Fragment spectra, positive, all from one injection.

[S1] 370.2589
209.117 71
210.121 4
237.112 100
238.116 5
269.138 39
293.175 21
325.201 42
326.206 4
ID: Ion formula probably C20H36NO5+. (p = 0.60). Elutes at 251 s.
Peak formulas, by exact mass: m/z 325.201 C18H29O5+ | m/z 293.175 C17H25O4+ | m/z 269.138 C14H21O5+ | m/z 209.117 C12H17O3+

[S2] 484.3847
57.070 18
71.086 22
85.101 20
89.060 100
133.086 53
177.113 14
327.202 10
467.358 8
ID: [M+NH4]+ of C24H50O8; a weak lead is CCCCCCCCCCOCCOCCOCCOCCOCCOCCOCCO or something close to it. (p = 0.68). Elutes at 263 s.
Ranked candidates for C24H50O8 [M+NH4]+: CCCCCCCCCCOCCOCCOCCOCCOCCOCCOCCO 68% | none of these 32%
Peak formulas, by exact mass: m/z 467.358 C24H51O8+ | m/z 327.202 C14H31O8+ | m/z 177.113 C8H17O4+ | m/z 133.086 C6H13O3+ | m/z 89.060 C4H9O2+ | m/z 85.101 C6H13+ | m/z 71.086 C5H11+ | m/z 57.070 C4H9+

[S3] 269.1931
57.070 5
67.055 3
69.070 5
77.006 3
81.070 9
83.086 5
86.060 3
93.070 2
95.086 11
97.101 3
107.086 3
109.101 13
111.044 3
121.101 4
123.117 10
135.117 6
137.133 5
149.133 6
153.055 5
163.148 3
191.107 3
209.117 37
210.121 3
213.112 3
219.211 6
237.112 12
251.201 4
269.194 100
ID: Fragments with one fitting formula: 163.148 C12H19+, 149.133 C11H17+, 137.133 C10H17+, 135.117 C10H15+, 123.117 C9H15+, 121.101 C9H13+, 109.101 C8H13+, 107.086 C8H11+, 97.101 C7H13+, 95.086 C7H11+, 93.070 C7H9+, 86.060 C4H8NO+, 83.086 C6H11+, 81.070 C6H9+, 69.070 C5H9+, 67.055 C5H7+, 57.070 C4H9+. Elutes at 252 s.

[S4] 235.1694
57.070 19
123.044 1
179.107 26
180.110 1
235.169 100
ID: Likely 3,5-Ditert-butyl-4-hydroxybenzaldehyde, CC(C)(C)c1cc(C=O)cc(C(C)(C)C)c1O (C15H22O2, [M+H]+). (p = 0.88). Elutes at 263 s.
Ranked candidates for C15H22O2 [M+H]+: 3,5-Ditert-butyl-4-hydroxybenzaldehyde, CC(C)(C)c1cc(C=O)cc(C(C)(C)C)c1O 88% | 3,5-Di-tert-butylsalicylaldehyde, CC(C)(C)c1cc(C=O)c(O)c(C(C)(C)C)c1 6% | none of these 6%
Peak formulas, by exact mass: m/z 235.169 precursor | m/z 179.107 C11H15O2+ | m/z 123.044 C7H7O2+ | m/z 57.070 C4H9+

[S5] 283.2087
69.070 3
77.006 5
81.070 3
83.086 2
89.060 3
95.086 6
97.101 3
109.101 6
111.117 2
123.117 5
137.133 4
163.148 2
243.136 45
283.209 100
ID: Fragments with one fitting formula: 163.148 C12H19+, 137.133 C10H17+, 123.117 C9H15+, 109.101 C8H13+, 97.101 C7H13+, 95.086 C7H11+, 83.086 C6H11+, 81.070 C6H9+, 69.070 C5H9+. Elutes at 256 s.

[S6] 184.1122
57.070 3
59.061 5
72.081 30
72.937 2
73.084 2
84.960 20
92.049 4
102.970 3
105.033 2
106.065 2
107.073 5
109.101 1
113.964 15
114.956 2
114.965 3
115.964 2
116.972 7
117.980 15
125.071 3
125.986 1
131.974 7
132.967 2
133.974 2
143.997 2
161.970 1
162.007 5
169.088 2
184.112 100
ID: Ion formula probably C13H14N+. The call may need more than this one scan. Elutes at 256 s.

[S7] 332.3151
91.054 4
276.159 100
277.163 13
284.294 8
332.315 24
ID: Ion formula probably C19H42NO3+. This scan alone may not settle the call. Some main peaks are unassigned, so the spectrum may be mixed. Elutes at 253 s.

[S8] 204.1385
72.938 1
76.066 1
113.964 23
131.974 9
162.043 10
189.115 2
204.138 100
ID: Composition C13H18NO+; not identified further. This scan alone may not settle the call. Elutes at 260 s.

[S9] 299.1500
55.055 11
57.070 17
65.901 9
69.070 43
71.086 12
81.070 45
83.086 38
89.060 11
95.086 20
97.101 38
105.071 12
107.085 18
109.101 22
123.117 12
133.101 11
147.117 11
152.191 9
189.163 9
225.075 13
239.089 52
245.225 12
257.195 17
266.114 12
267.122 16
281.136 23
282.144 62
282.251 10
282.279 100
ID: Losses from the precursor: C6H8O6 to 123.117. Fragments with one fitting formula: 147.117 C11H15+, 133.101 C10H13+, 123.117 C9H15+, 109.101 C8H13+, 107.085 C8H11+, 105.071 C8H9+, 97.101 C7H13+, 95.086 C7H11+, 89.060 C4H9O2+, 83.086 C6H11+, 81.070 C6H9+, 71.086 C5H11+, 69.070 C5H9+, 57.070 C4H9+, 55.055 C4H7+. Elutes at 254 s.

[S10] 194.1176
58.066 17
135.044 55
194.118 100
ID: C11H16NO2+; most likely C11H16NO2 as [M]+. No structure assigned. (p = 0.88). Elutes at 259 s.
Ranked candidates for C11H16NO2 [M]+: (4-carboxyphenyl)methyl-trimethylazanium, C[N+](C)(C)Cc1ccc(C(=O)O)cc1 57% | (3-carboxyphenyl)methyl-trimethylazanium, C[N+](C)(C)Cc1cccc(C(=O)O)c1 6% | none of these 37%
Peak formulas, by exact mass: m/z 194.118 precursor | m/z 135.044 C8H7O2+ | m/z 58.066 C3H8N+

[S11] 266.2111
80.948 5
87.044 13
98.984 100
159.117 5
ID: Fragments with one fitting formula: 87.044 C4H7O2+. Elutes at 257 s.

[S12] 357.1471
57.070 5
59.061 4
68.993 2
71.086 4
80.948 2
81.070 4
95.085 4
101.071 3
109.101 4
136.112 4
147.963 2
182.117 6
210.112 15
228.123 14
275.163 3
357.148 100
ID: Ranked ion formulas (unconfirmed): C16H25N2O5S+ (81% of fragment height). Fragments with one fitting formula: 136.112 C9H14N+, 109.101 C8H13+, 101.071 C4H9N2O+, 95.085 C7H11+, 81.070 C6H9+, 71.086 C5H11+, 59.061 C2H7N2+, 57.070 C4H9+. Elutes at 262 s.

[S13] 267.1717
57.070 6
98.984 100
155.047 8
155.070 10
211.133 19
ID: Likely Tributyl phosphate, CCCCOP(=O)(OCCCC)OCCCC (C12H27O4P, [M+H]+). Likely class: Organic phosphoric acids and derivatives. (p = 0.90). Elutes at 260 s.
Ranked candidates for C12H27O4P [M+H]+: Tributyl phosphate, CCCCOP(=O)(OCCCC)OCCCC 90% | none of these 10%
Peak formulas, by exact mass: m/z 155.047 C4H12O4P+ | m/z 98.984 H4O4P+ | m/z 57.070 C4H9+

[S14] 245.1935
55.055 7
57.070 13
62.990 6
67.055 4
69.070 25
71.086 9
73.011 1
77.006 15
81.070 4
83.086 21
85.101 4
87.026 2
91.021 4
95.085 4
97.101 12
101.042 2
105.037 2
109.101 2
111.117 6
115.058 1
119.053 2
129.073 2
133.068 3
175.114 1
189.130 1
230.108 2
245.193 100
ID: C14H29OS+; most likely C14H28OS as [M+H]+. No structure assigned. (p = 0.80). Elutes at 256 s.
Peak formulas, by exact mass: m/z 245.193 precursor | m/z 133.068 C6H13OS+ | m/z 129.073 C7H13S+ | m/z 119.053 C5H11OS+ | m/z 115.058 C6H11S+ | m/z 111.117 C8H15+ | m/z 109.101 C8H13+ | m/z 105.037 C4H9OS+ | m/z 101.042 C5H9S+ | m/z 97.101 C7H13+ | m/z 95.085 C7H11+ | m/z 91.021 C3H7OS+ | m/z 87.026 C4H7S+ | m/z 85.101 C6H13+ | m/z 83.086 C6H11+ | m/z 81.070 C6H9+ | m/z 77.006 C2H5OS+ | m/z 73.011 C3H5S+ | m/z 71.086 C5H11+ | m/z 69.070 C5H9+ | m/z 67.055 C5H7+ | m/z 62.990 CH3OS+ | m/z 57.070 C4H9+ | m/z 55.055 C4H7+

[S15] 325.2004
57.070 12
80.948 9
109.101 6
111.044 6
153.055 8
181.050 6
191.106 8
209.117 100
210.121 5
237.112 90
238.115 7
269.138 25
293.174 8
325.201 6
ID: C18H29O5+; most likely C18H28O5 as [M+H]+. No structure assigned. (p = 0.82). Elutes at 258 s.
Peak formulas, by exact mass: m/z 325.201 precursor | m/z 293.174 C17H25O4+ | m/z 269.138 C14H21O5+ | m/z 237.112 C13H17O4+ | m/z 209.117 C12H17O3+ | m/z 191.106 C12H15O2+ | m/z 181.050 C9H9O4+ | m/z 153.055 C8H9O3+ | m/z 111.044 C6H7O2+ | m/z 109.101 C8H13+ | m/z 57.070 C4H9+

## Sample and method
Source given for the study: environmental samples
Instrument: Q Exactive
Preparation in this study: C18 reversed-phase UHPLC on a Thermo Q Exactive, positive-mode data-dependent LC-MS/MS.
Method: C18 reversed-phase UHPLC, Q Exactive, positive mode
Data set: EMP 500 Metabolomics
